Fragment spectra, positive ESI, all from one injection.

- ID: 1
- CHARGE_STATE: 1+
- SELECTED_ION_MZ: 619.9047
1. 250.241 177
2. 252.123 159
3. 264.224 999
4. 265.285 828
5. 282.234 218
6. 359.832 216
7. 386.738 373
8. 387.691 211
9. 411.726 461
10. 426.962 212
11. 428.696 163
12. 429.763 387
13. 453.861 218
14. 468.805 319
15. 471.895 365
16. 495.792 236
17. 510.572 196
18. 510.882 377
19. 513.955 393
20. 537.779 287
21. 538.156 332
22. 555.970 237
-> Reads as inorganic or metal-containing ion. Retention time: 34.6 min.

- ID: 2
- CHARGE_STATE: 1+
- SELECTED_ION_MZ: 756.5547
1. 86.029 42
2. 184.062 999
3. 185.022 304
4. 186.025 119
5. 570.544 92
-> Best ion formula, uncertain: C42H79NO8P+. A better scan would help confirm this. Retention time: 34.6 min.

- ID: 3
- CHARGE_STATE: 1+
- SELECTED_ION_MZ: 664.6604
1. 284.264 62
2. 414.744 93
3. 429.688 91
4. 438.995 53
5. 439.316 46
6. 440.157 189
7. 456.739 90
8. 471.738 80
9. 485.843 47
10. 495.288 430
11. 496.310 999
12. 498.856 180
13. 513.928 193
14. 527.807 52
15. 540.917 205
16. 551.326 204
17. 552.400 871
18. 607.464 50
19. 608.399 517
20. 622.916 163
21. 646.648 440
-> Best ion formula, uncertain: C43H86NO3+. Some main peaks are unassigned, so the spectrum may be mixed. Retention time: 34.6 min.

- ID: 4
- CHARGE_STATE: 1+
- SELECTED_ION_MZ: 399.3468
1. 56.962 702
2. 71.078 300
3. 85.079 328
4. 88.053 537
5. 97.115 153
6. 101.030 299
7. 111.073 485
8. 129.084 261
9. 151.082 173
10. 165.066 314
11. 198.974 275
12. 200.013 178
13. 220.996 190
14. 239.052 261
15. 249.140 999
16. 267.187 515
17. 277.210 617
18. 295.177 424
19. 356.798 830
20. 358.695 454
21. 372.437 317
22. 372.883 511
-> Best ion formula, uncertain: C24H47O4+. Some main peaks are unassigned, so the spectrum may be mixed. Retention time: 34.6 min.

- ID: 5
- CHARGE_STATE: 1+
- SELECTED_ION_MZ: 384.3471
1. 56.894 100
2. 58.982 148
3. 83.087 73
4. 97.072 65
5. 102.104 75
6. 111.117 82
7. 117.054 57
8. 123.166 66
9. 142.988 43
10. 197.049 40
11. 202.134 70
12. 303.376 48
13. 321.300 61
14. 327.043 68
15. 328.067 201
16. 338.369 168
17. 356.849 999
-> Best ion formula, uncertain: C23H46NO3+. Some main peaks are unassigned, so the spectrum may be mixed. Retention time: 34.6 min.

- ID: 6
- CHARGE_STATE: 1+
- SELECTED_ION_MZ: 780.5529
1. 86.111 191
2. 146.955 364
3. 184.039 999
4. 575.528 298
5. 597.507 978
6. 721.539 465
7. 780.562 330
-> A weak lead: PC 36:5, C44H79NO8P, [M]+. A better scan would help confirm this. Retention time: 34.6 min.
Assigned peaks: 184.039 = C11H6NO2+; 721.539 = C42H76NO6P+•

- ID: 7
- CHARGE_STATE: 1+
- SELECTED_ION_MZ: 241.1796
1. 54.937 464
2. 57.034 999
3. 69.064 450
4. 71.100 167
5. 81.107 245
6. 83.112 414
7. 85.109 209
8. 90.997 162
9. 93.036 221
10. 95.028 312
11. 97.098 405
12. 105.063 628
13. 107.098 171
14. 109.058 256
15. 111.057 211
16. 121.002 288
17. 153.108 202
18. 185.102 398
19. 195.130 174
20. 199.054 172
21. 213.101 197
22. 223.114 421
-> Best ion formula, uncertain: C14H25O3+. Some main peaks are unassigned, so the spectrum may be mixed. Retention time: 34.6 min.

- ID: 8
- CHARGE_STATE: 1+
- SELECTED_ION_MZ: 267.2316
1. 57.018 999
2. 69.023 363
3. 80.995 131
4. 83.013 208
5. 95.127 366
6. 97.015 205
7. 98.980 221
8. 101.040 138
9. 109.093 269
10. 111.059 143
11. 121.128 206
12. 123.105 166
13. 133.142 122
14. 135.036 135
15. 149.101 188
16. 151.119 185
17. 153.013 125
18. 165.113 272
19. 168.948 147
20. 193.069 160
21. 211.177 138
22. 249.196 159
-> No formula scored well. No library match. Retention time: 34.6 min.

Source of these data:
Organism or sample type: Homo sapiens
Acquired on: Orbitrap Eclipse
Sample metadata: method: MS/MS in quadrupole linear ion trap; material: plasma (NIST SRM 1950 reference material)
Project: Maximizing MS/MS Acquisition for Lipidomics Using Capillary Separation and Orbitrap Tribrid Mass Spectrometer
Tags: lipidomics, nanoLC, tribrid instrument
Accession: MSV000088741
